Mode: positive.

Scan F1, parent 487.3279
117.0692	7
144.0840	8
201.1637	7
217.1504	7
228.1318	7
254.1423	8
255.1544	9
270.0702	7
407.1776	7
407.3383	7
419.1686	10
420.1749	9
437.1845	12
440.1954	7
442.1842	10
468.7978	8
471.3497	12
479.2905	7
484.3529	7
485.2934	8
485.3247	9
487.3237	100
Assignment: Tentative composition C24H48NaO8+. Another ion of the same compound would help confirm this. RT = 380 s

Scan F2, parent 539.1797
108.0206	11
110.0362	18
117.0347	7	C8H5O+
151.0390	17	C8H7O3+
153.0501	16
154.0559	7
179.0726	11
181.0478	100	C9H9O4+
182.0521	13
197.0779	18	C10H13O4+
199.0610	13	C9H11O5+
212.0738	7
213.0535	7	C13H9O3+
279.1232	7	C15H19O5+
285.1261	7	C21H17O+
325.0877	13	C15H17O8+
337.1008	12
343.0994	21	C15H19O9+ loss of C10H12O4
344.1060	9
346.1252	7
377.1257	7
491.2950	7
Assignment: Tentative composition C25H31O13+. This scan alone may not settle the call. Estimated probability 0.77. RT = 173 s

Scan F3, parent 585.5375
133.0867	11
195.0439	7
267.2188	7
283.2596	28	C18H35O2+
301.2061	5
304.2589	100
304.3069	7
305.2641	27
306.2698	5
311.2985	11
371.2305	6
403.2303	7
467.2322	6
507.2968	7
521.2736	7
537.8628	8
553.8834	6
567.4459	5
577.3826	8
578.6827	7
583.1008	6
583.3619	10
Assignment: Tentative composition C36H70N2NaO2+. Another ion of the same compound would help confirm this. Estimated probability 0.54. RT = 434 s

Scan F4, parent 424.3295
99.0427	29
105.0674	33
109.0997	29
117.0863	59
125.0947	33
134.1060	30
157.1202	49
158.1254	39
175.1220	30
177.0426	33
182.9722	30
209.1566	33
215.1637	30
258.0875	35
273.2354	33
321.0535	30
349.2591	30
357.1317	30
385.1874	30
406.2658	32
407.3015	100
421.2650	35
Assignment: Tentative composition C21H46NO7+. This scan alone may not settle the call. RT = 300 s

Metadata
Species: Homo sapiens
MS platform: maXis
Preparation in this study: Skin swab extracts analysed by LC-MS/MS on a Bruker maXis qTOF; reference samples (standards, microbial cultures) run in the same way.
This injection: material: skin swab
Data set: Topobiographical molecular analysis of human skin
